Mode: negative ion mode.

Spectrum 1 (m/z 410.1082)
79.9577 (67) / 120.1291 (1) / 138.0324 (35) / 152.9959 (12) / 212.0012 (1) / 217.9891 (13)
277.1872 (1) / 330.1509 (6) C19H21FNO3- (SO3 lost) / 353.9135 (1) / 369.1640 (1) / 410.1074 (100) C19H21FNO6S- (precursor)
Result: [M-H]- of C19H22FNO6S; a weak lead is COc1cc(OCC2CNCCC2c2ccc(F)cc2)ccc1OS(=O)(=O)O or something close to it. (p = 0.50). Energy setting: 30.
Ranked candidates for C19H22FNO6S [M-H]-: COc1cc(OCC2CNCCC2c2ccc(F)cc2)ccc1OS(=O)(=O)O, p=0.34 | COc1ccc(OCC2CNCCC2c2ccc(F)cc2)cc1OS(=O)(=O)O (in silico), p=0.06 | not listed, p=0.60

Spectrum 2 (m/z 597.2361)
137.0243 (3) / 189.0665 (2) / 194.0824 (6) C10H12NO3- / 241.0983 (42) C14H13N2O2- / 242.1017 (3) / 253.1345 (10) C16H17N2O-
255.1140 (92) C15H15N2O2- / 256.1218 (100) C15H16N2O2-• / 257.1295 (46) C15H17N2O2- / 258.1332 (4) / 295.1454 (5) C18H19N2O2- / 297.0883 (6) C16H13N2O4-
297.1243 (18) C17H17N2O3- / 298.0957 (4) / 298.1279 (1) / 300.1116 (55) C16H16N2O4-• / 301.1192 (45) C16H17N2O4- / 302.1225 (5)
337.1558 (9) C20H21N2O3- / 365.1870 (9) C22H25N2O3- / 380.1615 (1) / 381.1452 (18) C21H21N2O5- / 382.1489 (2) / 466.2493 (3)
477.9626 (3) / 553.2456 (2) / 579.2241 (2) / 597.2343 (5) C33H33N4O7- (precursor)
Result: C33H33N4O7-; most likely C33H34N4O7 as [M-H]-. No structure assigned. (p = 0.86). Energy setting: 25.

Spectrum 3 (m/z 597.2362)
137.0242 (5) C7H5O3- / 189.0663 (2) / 194.0820 (6) C10H12NO3- / 214.1233 (2) / 241.0982 (80) C14H13N2O2- / 242.1017 (7)
253.1345 (17) C16H17N2O- / 255.1139 (72) C15H15N2O2- / 256.1216 (100) C15H16N2O2-• / 257.1295 (47) C15H17N2O2- / 258.1326 (4) / 293.1657 (2)
295.1454 (9) C18H19N2O2- / 297.0883 (4) / 297.1244 (13) C17H17N2O3- / 298.0954 (5) / 299.1031 (2) / 300.1115 (23) C16H16N2O4-•
301.1191 (19) C16H17N2O4- / 302.1217 (2) / 319.1809 (2) / 321.1962 (1) / 334.9849 (2) / 337.1556 (10) C20H21N2O3-
365.1871 (8) C22H25N2O3- / 381.1457 (8) C21H21N2O5- / 466.2501 (3) / 477.9614 (2)
Result: C33H33N4O7-; most likely C33H34N4O7 as [M-H]-. No structure assigned. (p = 0.84). Energy setting: 30.

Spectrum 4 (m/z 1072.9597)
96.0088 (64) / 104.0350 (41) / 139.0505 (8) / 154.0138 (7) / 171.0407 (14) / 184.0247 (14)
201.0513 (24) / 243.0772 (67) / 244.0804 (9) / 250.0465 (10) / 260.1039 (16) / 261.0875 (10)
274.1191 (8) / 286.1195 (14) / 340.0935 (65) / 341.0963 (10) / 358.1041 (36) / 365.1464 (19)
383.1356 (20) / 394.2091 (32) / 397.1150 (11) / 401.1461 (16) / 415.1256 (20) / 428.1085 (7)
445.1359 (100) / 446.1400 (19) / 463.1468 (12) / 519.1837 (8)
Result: Small ions: 171.0407 C6H7N2O4-, 154.0138 C6H4NO4-, 139.0505 C6H7N2O2-, 104.0350 C3H6NO3-, 96.0088 C4H2NO2-. Energy setting: 30.

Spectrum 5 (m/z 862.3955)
113.0357 (4) C4H5N2O2- / 128.0357 (9) C5H6NO3- / 167.0460 (4) / 173.0934 (1) / 184.0728 (10) C7H10N3O3- / 185.0569 (9)
230.1144 (3) / 241.0945 (5) / 242.0780 (7) C9H12N3O5- / 255.1099 (2) / 284.1254 (6) / 287.1363 (20)
299.1004 (3) / 324.1205 (3) / 341.1467 (14) / 354.1790 (1) / 381.1412 (9) / 398.1680 (100)
399.1710 (9) / 408.1892 (4) / 416.1792 (5) / 469.2042 (9) / 487.2152 (6) / 542.2278 (1)
809.3453 (1) / 827.3575 (9) C38H51N8O13- (H2O + NH3 lost) / 828.3596 (2) / 844.3797 (5)
Result: C38H56N9O14-; most likely C38H57N9O14 as [M-H]-. No structure assigned. (p = 0.85). Energy setting: 30.

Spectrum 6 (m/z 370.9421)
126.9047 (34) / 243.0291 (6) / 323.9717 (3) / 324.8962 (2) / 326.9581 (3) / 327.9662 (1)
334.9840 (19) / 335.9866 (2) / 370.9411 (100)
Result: Likely inorganic or metal-containing ion. (p = 0.80). Energy setting: 10.

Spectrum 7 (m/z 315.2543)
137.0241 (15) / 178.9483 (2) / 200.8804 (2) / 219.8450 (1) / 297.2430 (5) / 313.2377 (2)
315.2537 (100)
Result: C18H35O4-; most likely C18H36O4 as [M-H]-. No structure assigned. Energy setting: 25.

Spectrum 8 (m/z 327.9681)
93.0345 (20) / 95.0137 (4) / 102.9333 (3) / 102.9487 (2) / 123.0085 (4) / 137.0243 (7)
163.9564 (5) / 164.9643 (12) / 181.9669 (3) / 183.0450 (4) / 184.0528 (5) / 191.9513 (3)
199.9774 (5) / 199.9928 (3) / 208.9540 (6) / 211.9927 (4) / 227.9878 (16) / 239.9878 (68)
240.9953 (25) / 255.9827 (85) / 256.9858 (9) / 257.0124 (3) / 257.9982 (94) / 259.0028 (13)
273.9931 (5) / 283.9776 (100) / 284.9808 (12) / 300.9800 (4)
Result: Likely inorganic or metal-containing ion. (p = 0.80). Energy setting: 50.

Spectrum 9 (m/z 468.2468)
70.0294 (3) / 78.9586 (9) / 96.0088 (16) C4H2NO2- / 98.0245 (57) C4H4NO2- / 109.0164 (5) / 127.0507 (11) C5H7N2O2-
130.0870 (40) C6H12NO2- / 137.0237 (4) / 152.9953 (9) / 165.0541 (4) / 165.1029 (8) C9H13N2O- / 166.0867 (5) C9H12NO2-
179.1184 (3) / 192.9820 (3) / 209.0927 (1) / 220.9763 (4) / 222.1245 (100) C11H16N3O2- / 223.1278 (7)
240.1352 (20) C11H18N3O3-
Result: C21H34N5O7-; most likely C21H35N5O7 as [M-H]-. No structure assigned. This scan alone may not settle the call. (p = 0.91). Energy setting: 50.

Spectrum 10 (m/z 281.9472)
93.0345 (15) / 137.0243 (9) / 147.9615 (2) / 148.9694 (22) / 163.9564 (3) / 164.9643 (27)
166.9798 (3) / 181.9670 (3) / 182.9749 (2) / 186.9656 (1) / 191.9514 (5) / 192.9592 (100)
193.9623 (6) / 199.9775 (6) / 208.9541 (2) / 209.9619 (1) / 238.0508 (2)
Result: Likely inorganic or metal-containing ion. (p = 0.80). Energy setting: 50.

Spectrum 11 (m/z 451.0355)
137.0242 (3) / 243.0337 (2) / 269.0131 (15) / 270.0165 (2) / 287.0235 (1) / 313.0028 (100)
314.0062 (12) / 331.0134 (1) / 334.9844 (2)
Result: Tentative formulas, best first: C20H11N4O7S-, score 0.15. Energy setting: 30.

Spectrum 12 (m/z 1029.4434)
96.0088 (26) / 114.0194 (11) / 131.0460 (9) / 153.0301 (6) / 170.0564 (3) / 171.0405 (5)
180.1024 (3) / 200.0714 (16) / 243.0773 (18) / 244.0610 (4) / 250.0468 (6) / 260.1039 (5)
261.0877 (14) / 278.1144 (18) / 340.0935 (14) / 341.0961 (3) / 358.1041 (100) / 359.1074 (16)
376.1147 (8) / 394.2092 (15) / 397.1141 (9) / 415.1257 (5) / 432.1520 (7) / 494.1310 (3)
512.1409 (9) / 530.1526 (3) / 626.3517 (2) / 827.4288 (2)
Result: Small ions: 153.0301 C6H5N2O3-, 114.0194 C4H4NO3-, 96.0088 C4H2NO2-. Energy setting: 30.

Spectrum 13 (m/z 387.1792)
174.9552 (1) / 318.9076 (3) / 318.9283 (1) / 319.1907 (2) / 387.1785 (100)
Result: Best ion formula, uncertain: C20H28NaO6-. This ion alone may not settle the call. Energy setting: 10.

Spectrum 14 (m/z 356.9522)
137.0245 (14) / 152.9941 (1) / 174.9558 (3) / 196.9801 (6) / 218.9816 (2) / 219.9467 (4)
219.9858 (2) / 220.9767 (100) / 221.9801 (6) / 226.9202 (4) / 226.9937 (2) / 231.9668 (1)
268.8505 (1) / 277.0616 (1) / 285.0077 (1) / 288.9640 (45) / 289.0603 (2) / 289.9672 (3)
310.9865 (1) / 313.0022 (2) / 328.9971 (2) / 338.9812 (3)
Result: Likely inorganic or metal-containing ion. (p = 0.80). Energy setting: 20.

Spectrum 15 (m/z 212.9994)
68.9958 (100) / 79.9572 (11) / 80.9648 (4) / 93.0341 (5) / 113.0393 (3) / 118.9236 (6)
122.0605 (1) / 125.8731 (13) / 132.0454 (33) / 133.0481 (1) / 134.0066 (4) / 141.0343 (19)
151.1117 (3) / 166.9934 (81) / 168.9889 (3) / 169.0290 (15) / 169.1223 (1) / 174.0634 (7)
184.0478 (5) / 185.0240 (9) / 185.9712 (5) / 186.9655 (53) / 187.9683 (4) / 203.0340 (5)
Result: Precursor loses CH2O2 to 166.9934. Energy setting: 25.

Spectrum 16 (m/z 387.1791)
174.9554 (2) / 188.9486 (2) / 318.9072 (1) / 319.1909 (100) C19H27O4- (CHNaO2 lost) / 320.1943 (17) / 387.1784 (46) C20H28NaO6- (precursor)
Result: Best ion formula, uncertain: C20H28NaO6-. This ion alone may not settle the call. (p = 0.84). Energy setting: 25.

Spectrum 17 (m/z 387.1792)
144.9588 (1) / 174.9554 (2) / 188.9486 (2) / 319.1909 (100) C19H27O4- (CHNaO2 lost) / 320.1944 (17) / 387.1784 (13) C20H28NaO6- (precursor)
Result: Best ion formula, uncertain: C20H28NaO6-. This ion alone may not settle the call. (p = 0.77). Energy setting: 30.

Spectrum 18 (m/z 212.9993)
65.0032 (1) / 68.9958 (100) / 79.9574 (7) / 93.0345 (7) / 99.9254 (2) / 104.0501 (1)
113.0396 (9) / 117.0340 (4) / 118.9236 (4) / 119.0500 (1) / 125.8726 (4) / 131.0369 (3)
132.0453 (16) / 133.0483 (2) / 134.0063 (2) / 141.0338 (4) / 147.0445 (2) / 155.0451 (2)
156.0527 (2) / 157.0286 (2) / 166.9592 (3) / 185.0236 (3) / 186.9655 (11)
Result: Small ions: 93.0345 C6H5O-. Energy setting: 50.

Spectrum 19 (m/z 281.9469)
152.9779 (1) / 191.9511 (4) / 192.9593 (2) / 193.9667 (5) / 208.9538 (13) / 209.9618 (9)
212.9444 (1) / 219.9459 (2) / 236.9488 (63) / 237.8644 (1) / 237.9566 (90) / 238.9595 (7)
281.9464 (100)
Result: Likely inorganic or metal-containing ion. (p = 0.80). Energy setting: 10.

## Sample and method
Organism listed for the study: Homo sapiens
Title: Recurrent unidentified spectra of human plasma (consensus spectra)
